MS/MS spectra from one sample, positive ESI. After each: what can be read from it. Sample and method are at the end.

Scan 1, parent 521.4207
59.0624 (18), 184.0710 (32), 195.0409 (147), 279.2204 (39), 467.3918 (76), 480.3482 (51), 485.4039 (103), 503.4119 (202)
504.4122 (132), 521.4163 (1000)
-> Neutral losses: H2O to 503.4119, 3 H2O to 467.3918. Observed at 3.0 min.

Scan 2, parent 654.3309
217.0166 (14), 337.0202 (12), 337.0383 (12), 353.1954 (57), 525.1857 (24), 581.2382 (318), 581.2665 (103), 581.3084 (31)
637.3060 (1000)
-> Neutral losses: NH3 to 637.3060. [M+NH4]+ of C33H50O8P2; best candidate, uncertain: CC(C)(C)c1ccc(OP2(=O)OCC3(CO2)COP(=O)(Oc2ccc(C(C)(C)C)cc2C(C)(C)C)OC3)c(C(C)(C)C)c1. Confidence 0.61. Observed at 3.1 min.
Possible structures for C33H50O8P2 [M+NH4]+ (probability): CC(C)(C)c1ccc(OP2(=O)OCC3(CO2)COP(=O)(Oc2ccc(C(C)(C)C)cc2C(C)(C)C)OC3)c(C(C)(C)C)c1 61%; other 39%

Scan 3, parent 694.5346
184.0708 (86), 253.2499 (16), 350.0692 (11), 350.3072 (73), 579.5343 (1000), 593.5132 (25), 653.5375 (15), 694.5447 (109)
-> Ion formula probably C37H77NO8P+. Observed at 3.2 min.

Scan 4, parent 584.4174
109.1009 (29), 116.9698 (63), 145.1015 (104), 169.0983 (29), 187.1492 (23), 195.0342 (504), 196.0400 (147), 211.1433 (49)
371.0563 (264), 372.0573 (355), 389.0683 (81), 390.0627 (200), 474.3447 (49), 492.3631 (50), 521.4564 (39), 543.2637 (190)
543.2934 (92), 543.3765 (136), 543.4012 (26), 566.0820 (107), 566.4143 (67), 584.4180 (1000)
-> Small ions: 145.1015 C11H13+, 109.1009 C8H13+. Observed at 3.4 min.

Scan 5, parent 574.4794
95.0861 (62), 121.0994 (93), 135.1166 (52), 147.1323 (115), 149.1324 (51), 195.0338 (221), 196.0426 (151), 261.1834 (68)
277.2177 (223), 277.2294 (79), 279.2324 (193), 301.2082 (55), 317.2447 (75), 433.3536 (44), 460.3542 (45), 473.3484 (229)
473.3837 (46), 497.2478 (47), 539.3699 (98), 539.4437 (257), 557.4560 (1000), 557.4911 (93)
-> Neutral losses: NH3 to 557.4560, H2O + NH3 to 539.4437. Ion formula C36H64NO4+; adduct and structure open. This scan alone may not settle the call. Confidence 0.96. Observed at 3.5 min.

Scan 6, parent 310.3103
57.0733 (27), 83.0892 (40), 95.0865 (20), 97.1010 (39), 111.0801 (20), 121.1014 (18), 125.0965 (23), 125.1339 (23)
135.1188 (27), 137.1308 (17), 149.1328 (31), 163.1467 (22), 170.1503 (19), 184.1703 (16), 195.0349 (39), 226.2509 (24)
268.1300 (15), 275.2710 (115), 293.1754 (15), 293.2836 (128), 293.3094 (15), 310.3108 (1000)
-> Ion formula C20H40NO+; adduct and structure open. Observed at 3.6 min.

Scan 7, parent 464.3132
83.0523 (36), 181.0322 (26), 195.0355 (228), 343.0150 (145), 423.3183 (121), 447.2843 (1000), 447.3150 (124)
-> Ranked ion formulas (unconfirmed): C31H40F2N+ 0.15. Observed at 3.7 min.

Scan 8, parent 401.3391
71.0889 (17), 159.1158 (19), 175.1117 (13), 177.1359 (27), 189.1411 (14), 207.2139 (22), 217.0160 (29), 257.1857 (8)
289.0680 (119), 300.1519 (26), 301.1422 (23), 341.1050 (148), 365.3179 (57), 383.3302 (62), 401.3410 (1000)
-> Neutral losses: H2O to 383.3302. Ion formula C27H45O2+; adduct and structure open. This scan alone may not settle the call. Observed at 3.8 min.

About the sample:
Organism or sample type: Homo sapiens
Material: plasma
Method: QTOF positive mode
Dataset: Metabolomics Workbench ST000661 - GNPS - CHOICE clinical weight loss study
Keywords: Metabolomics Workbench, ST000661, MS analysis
